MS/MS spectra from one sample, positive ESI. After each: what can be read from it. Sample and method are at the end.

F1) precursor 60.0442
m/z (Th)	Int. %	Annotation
42.034	9	C2H4N+
43.018	40	C2H3O+
46.899	2
60.044	100	precursor
Composition C2H6NO+; not identified further. RT = 17.8 min Collision energy 50.

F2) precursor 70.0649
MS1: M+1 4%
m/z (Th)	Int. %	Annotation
43.054	1	C3H7+
68.049	1
70.065	100	precursor
Composition C4H8N+; not identified further. RT = 17.8 min Collision energy 50.

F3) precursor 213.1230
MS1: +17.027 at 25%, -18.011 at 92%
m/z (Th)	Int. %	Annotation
62.008	49
68.050	50	C4H6N+
86.097	100	C5H12N+
99.978	47
139.122	68	C8H15N2+
168.059	46
175.949	51
213.123	60	precursor
Best ion formula, uncertain: C10H17N2O3+. RT = 17.8 min Collision energy 50.

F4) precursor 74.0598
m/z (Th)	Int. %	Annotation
43.471	6
46.065	9	C2H8N+
49.461	6
56.049	78	C3H6N+
57.033	44	C3H5O+
58.236	6
59.745	6
63.299	6
74.060	100	precursor
Composition C3H8NO+; not identified further. May be an in-source fragment. RT = 17.8 min Collision energy 50.

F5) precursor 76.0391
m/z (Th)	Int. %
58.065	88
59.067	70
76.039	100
Best ion formula, uncertain: C2H6NO2+. RT = 17.8 min Collision energy 50.

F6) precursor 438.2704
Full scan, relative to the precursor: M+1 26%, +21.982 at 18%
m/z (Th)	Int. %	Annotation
50.403	7
53.721	6
84.081	100	C5H10N+
87.667	6
112.235	6
129.102	11	C6H13N2O+
137.610	6
147.241	7
157.514	6
191.653	6
228.399	20
228.431	33
243.128	6
244.694	6
Likely formula C21H35N5O5 ([M+H]+, ion C21H36N5O5+). RT = 17.8 min Collision energy 50.
Candidates for C21H35N5O5 [M+H]+, with the chance of each: Lysyl-tyrosyl-lysine acetate, NCCCCC(N)C(=O)NC(Cc1ccc(O)cc1)C(=O)NC(CCCCN)C(=O)O 0.47; Lys-Lys-Tyr, NCCCCC(N)C(=O)NC(CCCCN)C(=O)NC(Cc1ccc(O)cc1)C(=O)O 0.06; none of these 0.47

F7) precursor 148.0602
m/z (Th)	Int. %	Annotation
44.049	36	C2H6N+
56.049	50	C3H6N+
66.928	27
73.086	27
83.020	32
84.044	100	C4H6NO+
85.084	80
102.056	31	C4H8NO2+
Tentatively glutamic acid, NC(CCC(=O)O)C(=O)O (C5H9NO4, [M+H]+). This scan alone may not settle the call. The spectrum may be mixed. RT = 17.8 min Collision energy 50.
Candidates for C5H9NO4 [M+H]+, with the chance of each: glutamic acid, NC(CCC(=O)O)C(=O)O 0.67; none of these 0.33

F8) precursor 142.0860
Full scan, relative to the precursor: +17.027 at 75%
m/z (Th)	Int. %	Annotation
56.063	33
65.038	28	C5H5+
70.065	100	C4H8N+
72.081	29	C4H10N+
96.081	59	C6H10N+
114.092	29	C6H12NO+
117.111	26
139.043	30
142.086	88	precursor
Likely formula C7H11NO2 ([M+H]+, ion C7H12NO2+). RT = 17.8 min Collision energy 50.

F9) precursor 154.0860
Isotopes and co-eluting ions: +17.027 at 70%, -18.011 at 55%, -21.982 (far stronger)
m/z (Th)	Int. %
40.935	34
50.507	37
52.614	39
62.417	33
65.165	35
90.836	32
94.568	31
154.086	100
Composition C8H12NO2+; not identified further. This scan alone may not settle the call. Much of the strong signal is not assigned to this ion. RT = 17.8 min Collision energy 50.

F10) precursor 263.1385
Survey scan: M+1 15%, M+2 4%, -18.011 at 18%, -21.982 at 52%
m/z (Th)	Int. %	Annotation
69.070	4
70.065	100	C4H8N+
86.096	5	C5H12N+
92.802	4
95.219	4
136.434	4
184.285	4
211.373	4
228.399	6
228.429	10
230.307	4
Likely formula C14H18N2O3 ([M+H]+, ion C14H19N2O3+). RT = 17.9 min Collision energy 50.

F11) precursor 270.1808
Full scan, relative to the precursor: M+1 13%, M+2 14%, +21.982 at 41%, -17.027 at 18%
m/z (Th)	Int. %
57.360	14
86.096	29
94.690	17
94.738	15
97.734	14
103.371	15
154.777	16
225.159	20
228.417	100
Best ion formula, uncertain: C13H24N3O3+. Much of the strong signal is not assigned to this ion. RT = 17.9 min Collision energy 50.

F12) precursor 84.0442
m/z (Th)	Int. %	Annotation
55.054	12
56.049	100	C3H6N+
84.044	75	precursor
Likely formula C4H5NO ([M+H]+, ion C4H6NO+). The spectrum may be mixed. RT = 17.9 min Collision energy 50.

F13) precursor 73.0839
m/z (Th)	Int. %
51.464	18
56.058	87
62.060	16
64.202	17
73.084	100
Composition C4H10N+; not identified further. What was isolated is the M+1 isotope of that ion. RT = 17.9 min Collision energy 50.

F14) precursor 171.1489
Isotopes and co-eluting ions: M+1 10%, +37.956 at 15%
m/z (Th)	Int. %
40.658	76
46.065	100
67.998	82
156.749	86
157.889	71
Best ion formula, uncertain: C9H19N2O+. Much of the strong signal is not assigned to this ion. RT = 17.9 min Collision energy 50.

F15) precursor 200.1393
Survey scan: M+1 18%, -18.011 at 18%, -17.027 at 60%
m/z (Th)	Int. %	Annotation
84.081	62	C5H10N+
88.863	50
93.941	52
99.055	100	C4H7N2O+
Composition C9H18N3O2+; not identified further. This scan alone may not settle the call. RT = 17.9 min Collision energy 50.

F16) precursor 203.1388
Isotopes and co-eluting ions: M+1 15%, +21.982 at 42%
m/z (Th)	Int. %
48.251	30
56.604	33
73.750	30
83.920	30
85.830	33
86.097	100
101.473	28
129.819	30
Composition C9H19N2O3+; not identified further. This scan alone may not settle the call. Much of the strong signal is not assigned to this ion. RT = 17.9 min Collision energy 50.

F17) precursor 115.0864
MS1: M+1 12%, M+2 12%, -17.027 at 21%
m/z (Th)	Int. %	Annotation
42.184	3
44.525	3
45.508	3
47.293	3
48.084	3
52.853	3
59.732	3
62.684	3
70.065	100	C4H8N+
97.075	3
100.217	4
115.086	8	precursor
Composition C5H11N2O+; not identified further. RT = 17.9 min Collision energy 50.
Candidates, with the chance of each: 3-aminopiperidin-2-one, NC1CCCNC1=O as [M+H]+ 0.27; Ornithine, NCCCC(N)C(=O)O as [M+H-H2O]+ 0.27; prolinamide, NC(=O)C1CCCN1 as [M+H]+ 0.07; none of these 0.39

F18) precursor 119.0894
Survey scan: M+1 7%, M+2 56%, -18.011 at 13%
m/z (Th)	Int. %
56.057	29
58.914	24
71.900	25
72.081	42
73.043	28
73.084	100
Neutral losses: CH2O2 to 73.084. RT = 17.9 min Collision energy 50.

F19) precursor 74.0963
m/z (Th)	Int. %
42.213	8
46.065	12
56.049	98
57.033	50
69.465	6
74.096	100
Best ion formula, uncertain: C4H12N+. The spectrum may be mixed. RT = 17.9 min Collision energy 50.

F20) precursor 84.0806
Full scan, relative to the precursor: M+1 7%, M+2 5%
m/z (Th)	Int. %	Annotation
45.709	2
48.296	3
51.168	2
55.582	3
56.049	27	C3H6N+
78.311	2
84.081	100	precursor
Composition C5H10N+; not identified further. This scan alone may not settle the call. RT = 17.9 min Collision energy 50.
Candidates for C5H9N [M+H]+, with the chance of each: Pentanenitrile, CCCCC#N 0.14; 2-Methylbutyronitrile, CCC(C)C#N 0.06; none of these 0.80

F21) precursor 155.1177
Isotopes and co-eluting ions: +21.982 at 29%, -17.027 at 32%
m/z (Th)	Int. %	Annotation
48.341	36
72.082	35
84.081	49	C5H10N+
86.096	100	C5H12N+
107.353	42
Composition C8H15N2O+; not identified further. RT = 17.9 min Collision energy 50.

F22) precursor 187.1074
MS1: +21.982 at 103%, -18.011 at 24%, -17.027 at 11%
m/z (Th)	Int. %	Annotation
44.012	12	CH2NO+
53.047	13
65.942	14
70.065	100	C4H8N+
163.918	14
Likely formula C8H14N2O3 ([M+H]+, ion C8H15N2O3+). RT = 17.9 min Collision energy 50.
Candidates for C8H14N2O3 [M+H]+, with the chance of each: Alanyl-proline, CC(N)C(=O)N1CCCC1C(=O)O 0.35; Methyl prolylglycinate, COC(=O)CNC(=O)C1CCCN1 0.04; none of these 0.61

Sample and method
Source: Escherichia coli
Instrument: Thermo Orbitrap Exploris 240
Time: 4 h
Strain: clinical isolate
Material: culture supernatant
Treatment: untreated growth control
Data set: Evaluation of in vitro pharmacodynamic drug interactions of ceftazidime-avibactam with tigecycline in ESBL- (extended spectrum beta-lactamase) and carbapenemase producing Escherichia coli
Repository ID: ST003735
